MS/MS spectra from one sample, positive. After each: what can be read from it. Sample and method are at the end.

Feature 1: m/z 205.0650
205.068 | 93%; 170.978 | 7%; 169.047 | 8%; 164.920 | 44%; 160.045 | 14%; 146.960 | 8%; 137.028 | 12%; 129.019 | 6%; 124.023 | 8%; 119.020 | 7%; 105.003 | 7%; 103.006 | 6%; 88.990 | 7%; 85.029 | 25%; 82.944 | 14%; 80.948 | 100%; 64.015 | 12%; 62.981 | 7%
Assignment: Losses from the precursor: CH3NO to 160.045. By mass alone: 85.029 C4H5O2+. tR 58 s.

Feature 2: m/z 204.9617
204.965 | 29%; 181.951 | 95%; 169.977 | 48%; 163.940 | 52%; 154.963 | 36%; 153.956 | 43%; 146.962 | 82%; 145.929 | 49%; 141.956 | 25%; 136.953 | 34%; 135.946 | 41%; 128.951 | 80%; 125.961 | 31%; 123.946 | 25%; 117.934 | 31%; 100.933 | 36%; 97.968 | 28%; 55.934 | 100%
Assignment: Reads as inorganic or metal-containing ion. Estimated probability 0.80. tR 191 s.

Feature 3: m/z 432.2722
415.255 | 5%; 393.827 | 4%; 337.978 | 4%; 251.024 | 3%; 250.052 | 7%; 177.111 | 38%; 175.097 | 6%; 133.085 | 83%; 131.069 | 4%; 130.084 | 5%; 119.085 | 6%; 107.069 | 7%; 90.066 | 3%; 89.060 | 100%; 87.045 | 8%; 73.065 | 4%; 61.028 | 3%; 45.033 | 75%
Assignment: Formula candidates: C25H38NO5+ (70% of fragment height). If C25H38NO5+: main product ions: 175.097 C8H15O4+, 131.069 C6H11O3+, 119.085 C9H11+, 87.045 C4H7O2+, 73.065 C4H9O+, 45.033 C2H5O+. tR 328 s.

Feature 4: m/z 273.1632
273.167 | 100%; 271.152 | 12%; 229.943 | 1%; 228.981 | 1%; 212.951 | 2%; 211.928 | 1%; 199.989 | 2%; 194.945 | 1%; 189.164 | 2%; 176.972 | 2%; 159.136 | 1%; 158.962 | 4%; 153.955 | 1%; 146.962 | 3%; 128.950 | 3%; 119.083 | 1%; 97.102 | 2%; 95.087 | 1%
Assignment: No confident match or formula. tR 343 s.

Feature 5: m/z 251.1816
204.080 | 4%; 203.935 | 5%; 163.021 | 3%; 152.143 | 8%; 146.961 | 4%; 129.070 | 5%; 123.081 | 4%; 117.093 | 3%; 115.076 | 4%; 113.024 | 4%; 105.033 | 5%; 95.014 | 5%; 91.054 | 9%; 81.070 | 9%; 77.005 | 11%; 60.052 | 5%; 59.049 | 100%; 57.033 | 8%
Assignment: C12H27O5+; most likely C12H26O5 as [M+H]+. No structure assigned. A better scan would help confirm this. Estimated probability 0.84. tR 348 s.
Structure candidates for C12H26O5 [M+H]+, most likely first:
- Tetrapropylene glycol, CC(O)COC(C)COC(C)COC(C)CO: 0.43
- CC(O)COC(C)COCC(C)OCC(C)O: 0.04
- not listed: 0.53
Fragment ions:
- 57.033: C3H5O+
- 59.049: C3H7O+
- 81.070: C6H9+
- 91.054: C7H7+
- 115.076: C6H11O2+

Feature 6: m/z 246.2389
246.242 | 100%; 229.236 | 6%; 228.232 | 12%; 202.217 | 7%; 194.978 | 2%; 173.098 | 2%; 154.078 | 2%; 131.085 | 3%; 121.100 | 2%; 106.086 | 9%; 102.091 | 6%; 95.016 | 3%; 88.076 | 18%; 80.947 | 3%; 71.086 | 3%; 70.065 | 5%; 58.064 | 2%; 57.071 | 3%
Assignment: No annotation. tR 403 s.

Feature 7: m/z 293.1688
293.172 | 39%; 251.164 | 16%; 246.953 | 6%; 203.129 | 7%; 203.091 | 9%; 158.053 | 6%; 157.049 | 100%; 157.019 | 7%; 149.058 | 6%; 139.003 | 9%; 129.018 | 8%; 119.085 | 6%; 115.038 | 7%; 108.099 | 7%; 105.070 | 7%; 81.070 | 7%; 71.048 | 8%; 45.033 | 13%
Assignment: By mass alone: 119.085 C9H11+, 115.038 C5H7O3+, 105.070 C8H9+, 81.070 C6H9+, 45.033 C2H5O+. tR 424 s.

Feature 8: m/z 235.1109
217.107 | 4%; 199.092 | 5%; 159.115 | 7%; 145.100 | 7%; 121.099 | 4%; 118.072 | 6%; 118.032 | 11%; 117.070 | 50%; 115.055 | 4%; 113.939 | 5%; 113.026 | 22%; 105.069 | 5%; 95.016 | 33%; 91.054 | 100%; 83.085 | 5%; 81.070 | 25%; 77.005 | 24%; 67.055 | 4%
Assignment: By mass alone: 117.070 C9H9+, 91.054 C7H7+, 81.070 C6H9+. Possible markers: 91.054 (benzyl or tropylium). tR 431 s.

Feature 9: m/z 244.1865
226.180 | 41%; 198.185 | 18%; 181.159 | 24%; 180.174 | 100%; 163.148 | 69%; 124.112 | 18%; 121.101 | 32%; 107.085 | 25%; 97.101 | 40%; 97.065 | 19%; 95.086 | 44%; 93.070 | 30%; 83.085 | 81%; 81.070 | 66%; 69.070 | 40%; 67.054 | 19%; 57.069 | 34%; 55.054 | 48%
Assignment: Unknown. tR 433 s.

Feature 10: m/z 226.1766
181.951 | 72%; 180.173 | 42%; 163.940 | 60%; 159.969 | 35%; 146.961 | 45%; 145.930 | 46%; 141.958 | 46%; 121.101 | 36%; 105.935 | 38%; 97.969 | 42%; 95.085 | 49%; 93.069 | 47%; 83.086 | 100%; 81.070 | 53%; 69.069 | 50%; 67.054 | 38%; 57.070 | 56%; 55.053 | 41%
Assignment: Losses from the precursor: CH2O2 to 180.173. By mass alone: 57.070 C4H9+. tR 434 s.

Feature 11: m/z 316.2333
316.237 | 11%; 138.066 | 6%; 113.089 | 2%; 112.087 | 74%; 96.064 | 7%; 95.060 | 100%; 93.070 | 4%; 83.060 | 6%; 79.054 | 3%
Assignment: C19H30N3O+; most likely C19H29N3O as [M+H]+. No structure assigned. Estimated probability 0.72. tR 435 s.
Fragment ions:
- 83.060: C4H7N2+
- 95.060: C5H7N2+
- 112.087: C5H10N3+
- 138.066: C6H8N3O+
- 316.237: precursor

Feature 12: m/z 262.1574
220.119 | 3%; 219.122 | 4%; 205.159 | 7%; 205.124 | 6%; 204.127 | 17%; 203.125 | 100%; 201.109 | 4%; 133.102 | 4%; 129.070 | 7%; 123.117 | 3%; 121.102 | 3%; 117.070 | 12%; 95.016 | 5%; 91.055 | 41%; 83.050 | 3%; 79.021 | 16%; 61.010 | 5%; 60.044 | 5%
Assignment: By mass alone: 129.070 C10H9+, 117.070 C9H9+, 91.055 C7H7+, 60.044 C2H6NO+. Possible markers: 91.055 (benzyl or tropylium). tR 442 s.

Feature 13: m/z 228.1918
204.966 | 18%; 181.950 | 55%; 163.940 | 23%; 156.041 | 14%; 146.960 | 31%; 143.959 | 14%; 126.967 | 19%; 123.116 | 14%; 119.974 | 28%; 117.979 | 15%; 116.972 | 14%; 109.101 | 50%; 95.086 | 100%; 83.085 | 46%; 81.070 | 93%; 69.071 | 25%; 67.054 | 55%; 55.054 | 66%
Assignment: No confident match or formula. tR 457 s.

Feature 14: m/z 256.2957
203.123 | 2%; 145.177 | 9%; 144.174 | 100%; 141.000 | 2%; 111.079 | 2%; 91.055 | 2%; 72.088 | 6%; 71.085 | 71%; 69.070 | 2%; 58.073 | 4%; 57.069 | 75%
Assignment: Ion formula probably C17H38N+. Estimated probability 0.80. tR 459 s.
Fragment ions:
- 57.069: C4H9+
- 71.085: C5H11+
- 144.174: C9H22N+

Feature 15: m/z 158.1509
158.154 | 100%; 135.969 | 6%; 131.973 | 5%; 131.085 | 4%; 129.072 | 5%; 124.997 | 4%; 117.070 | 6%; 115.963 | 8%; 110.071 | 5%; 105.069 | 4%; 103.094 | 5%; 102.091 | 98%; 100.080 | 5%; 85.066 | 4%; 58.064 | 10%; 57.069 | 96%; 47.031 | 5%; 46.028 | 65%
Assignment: No confident match or formula. tR 465 s.

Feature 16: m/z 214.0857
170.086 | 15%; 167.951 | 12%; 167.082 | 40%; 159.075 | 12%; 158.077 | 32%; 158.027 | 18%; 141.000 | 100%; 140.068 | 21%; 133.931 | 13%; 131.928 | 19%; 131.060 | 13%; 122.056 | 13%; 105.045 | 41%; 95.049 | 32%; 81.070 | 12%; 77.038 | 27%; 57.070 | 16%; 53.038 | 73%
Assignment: By mass alone: 105.045 C6H5N2+, 81.070 C6H9+, 77.038 C6H5+, 57.070 C4H9+, 53.038 C4H5+. tR 477 s.

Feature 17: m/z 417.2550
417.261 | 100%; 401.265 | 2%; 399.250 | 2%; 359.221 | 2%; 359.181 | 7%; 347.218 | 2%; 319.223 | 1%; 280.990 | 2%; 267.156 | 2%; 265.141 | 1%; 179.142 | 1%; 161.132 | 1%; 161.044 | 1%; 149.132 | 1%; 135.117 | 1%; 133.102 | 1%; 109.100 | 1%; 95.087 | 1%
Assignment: By mass alone: 161.132 C12H17+, 149.132 C11H17+, 135.117 C10H15+, 133.102 C10H13+, 109.100 C8H13+. tR 481 s.

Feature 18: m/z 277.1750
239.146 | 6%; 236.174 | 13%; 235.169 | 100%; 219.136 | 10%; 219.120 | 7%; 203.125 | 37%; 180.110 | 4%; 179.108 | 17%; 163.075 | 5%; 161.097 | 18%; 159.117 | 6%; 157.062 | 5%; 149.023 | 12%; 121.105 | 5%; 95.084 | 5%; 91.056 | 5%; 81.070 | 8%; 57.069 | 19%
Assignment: Ion formula probably C15H26NaO3+. Estimated probability 0.56. tR 486 s.
Fragment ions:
- 57.069: C4H9+
- 81.070: C6H9+
- 159.117: C12H15+
- 235.169: C15H23O2+ (H3NaO lost)

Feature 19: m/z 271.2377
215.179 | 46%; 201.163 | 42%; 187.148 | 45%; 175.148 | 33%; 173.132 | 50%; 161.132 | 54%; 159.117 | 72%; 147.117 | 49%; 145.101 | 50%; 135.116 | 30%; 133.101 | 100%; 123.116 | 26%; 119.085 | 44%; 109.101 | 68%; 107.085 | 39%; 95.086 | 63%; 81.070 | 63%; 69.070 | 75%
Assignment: Ion formula probably C20H31+. Estimated probability 0.80. tR 522 s.
Fragment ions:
- 69.070: C5H9+
- 81.070: C6H9+
- 95.086: C7H11+
- 107.085: C8H11+
- 109.101: C8H13+
- 119.085: C9H11+
- 123.116: C9H15+
- 133.101: C10H13+
- 135.116: C10H15+
- 145.101: C11H13+
- 147.117: C11H15+
- 159.117: C12H15+
- 161.132: C12H17+
- 173.132: C13H17+ (C7H14 lost)
- 175.148: C13H19+ (C7H12 lost)
- 187.148: C14H19+ (C6H12 lost)
- 201.163: C15H21+ (C5H10 lost)
- 215.179: C16H23+ (C4H8 lost)

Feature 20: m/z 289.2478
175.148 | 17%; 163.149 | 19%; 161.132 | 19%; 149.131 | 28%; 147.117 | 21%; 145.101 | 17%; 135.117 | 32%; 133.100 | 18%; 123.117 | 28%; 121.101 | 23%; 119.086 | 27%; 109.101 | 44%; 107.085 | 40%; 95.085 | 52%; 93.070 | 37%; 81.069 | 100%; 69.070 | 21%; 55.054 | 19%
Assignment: Ion formula probably C20H33O+. Estimated probability 0.80. tR 528 s.
Fragment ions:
- 55.054: C4H7+
- 69.070: C5H9+
- 81.069: C6H9+
- 93.070: C7H9+
- 95.085: C7H11+
- 107.085: C8H11+
- 109.101: C8H13+
- 119.086: C9H11+
- 121.101: C9H13+
- 123.117: C9H15+
- 133.100: C10H13+
- 135.117: C10H15+
- 145.101: C11H13+
- 147.117: C11H15+
- 161.132: C12H17+
- 175.148: C13H19+

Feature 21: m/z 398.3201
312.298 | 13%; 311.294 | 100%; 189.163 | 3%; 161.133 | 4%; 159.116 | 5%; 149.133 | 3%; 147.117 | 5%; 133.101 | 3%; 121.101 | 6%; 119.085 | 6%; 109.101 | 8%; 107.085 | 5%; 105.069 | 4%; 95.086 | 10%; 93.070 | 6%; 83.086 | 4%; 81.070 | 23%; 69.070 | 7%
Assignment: By mass alone: 147.117 C11H15+, 121.101 C9H13+, 119.085 C9H11+, 109.101 C8H13+, 95.086 C7H11+, 93.070 C7H9+, 81.070 C6H9+, 69.070 C5H9+. tR 539 s.

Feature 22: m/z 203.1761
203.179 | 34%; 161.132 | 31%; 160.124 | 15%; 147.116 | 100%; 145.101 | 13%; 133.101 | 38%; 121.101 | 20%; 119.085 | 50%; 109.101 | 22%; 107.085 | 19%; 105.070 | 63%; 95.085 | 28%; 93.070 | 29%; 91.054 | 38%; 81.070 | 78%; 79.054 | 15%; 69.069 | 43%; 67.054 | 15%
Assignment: By mass alone: 109.101 C8H13+, 95.085 C7H11+, 81.070 C6H9+, 69.069 C5H9+, 67.054 C5H7+. tR 540 s.

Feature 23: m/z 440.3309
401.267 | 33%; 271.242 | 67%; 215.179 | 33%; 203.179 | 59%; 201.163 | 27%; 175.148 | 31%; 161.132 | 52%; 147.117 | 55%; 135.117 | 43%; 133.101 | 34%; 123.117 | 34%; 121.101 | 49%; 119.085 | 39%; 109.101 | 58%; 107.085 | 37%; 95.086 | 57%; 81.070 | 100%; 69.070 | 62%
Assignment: By mass alone: 161.132 C12H17+, 147.117 C11H15+, 135.117 C10H15+, 133.101 C10H13+, 123.117 C9H15+, 121.101 C9H13+, 119.085 C9H11+, 109.101 C8H13+, 107.085 C8H11+, 95.086 C7H11+, 81.070 C6H9+, 69.070 C5H9+. tR 562 s.

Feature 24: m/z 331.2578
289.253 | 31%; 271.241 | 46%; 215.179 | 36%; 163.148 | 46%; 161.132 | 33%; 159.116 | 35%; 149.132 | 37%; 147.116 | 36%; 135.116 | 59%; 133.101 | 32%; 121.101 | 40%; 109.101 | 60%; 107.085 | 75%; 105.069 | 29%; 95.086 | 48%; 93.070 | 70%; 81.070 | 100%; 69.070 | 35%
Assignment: C22H35O2+; most likely C22H34O2 as [M+H]+. No structure assigned. Estimated probability 0.82. tR 572 s.
Fragment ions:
- 69.070: C5H9+
- 81.070: C6H9+
- 93.070: C7H9+
- 95.086: C7H11+
- 105.069: C8H9+
- 107.085: C8H11+
- 109.101: C8H13+
- 121.101: C9H13+
- 133.101: C10H13+
- 135.116: C10H15+
- 147.116: C11H15+
- 149.132: C11H17+
- 159.116: C12H15+
- 161.132: C12H17+
- 163.148: C12H19+
- 215.179: C16H23+
- 271.241: C20H31+ (C2H4O2 lost)
- 289.253: C20H33O+ (C2H2O lost)

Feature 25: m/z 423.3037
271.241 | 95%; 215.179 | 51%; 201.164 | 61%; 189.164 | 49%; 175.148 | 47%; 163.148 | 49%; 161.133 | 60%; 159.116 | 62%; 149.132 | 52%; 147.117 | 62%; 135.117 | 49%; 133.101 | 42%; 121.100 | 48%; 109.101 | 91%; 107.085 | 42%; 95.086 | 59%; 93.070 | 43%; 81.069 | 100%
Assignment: By mass alone: 163.148 C12H19+, 161.133 C12H17+, 159.116 C12H15+, 149.132 C11H17+, 147.117 C11H15+, 135.117 C10H15+, 133.101 C10H13+, 121.100 C9H13+, 109.101 C8H13+, 107.085 C8H11+, 95.086 C7H11+, 93.070 C7H9+, 81.069 C6H9+. tR 573 s.

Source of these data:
Sample origin: Taonia atomaria
Instrument: LCMS q-Tof
Preparation in this study: Fronds dipped 5 s in methanol; UHPLC (Kinetex phenylhexyl) with Bruker QToF Impact II, positive ESI; XCMS processing.
Study design: Surface metabolome of the brown alga Taonia atomaria was monitored monthly from February to July 2017 at five Mediterranean sites with different trace metal contamination. The study relates surface metabolite profiles to season, site, and environmental parameters such as temperature and copper.
Material: algal surface extract
Extract: methanol, 5 s dip
Data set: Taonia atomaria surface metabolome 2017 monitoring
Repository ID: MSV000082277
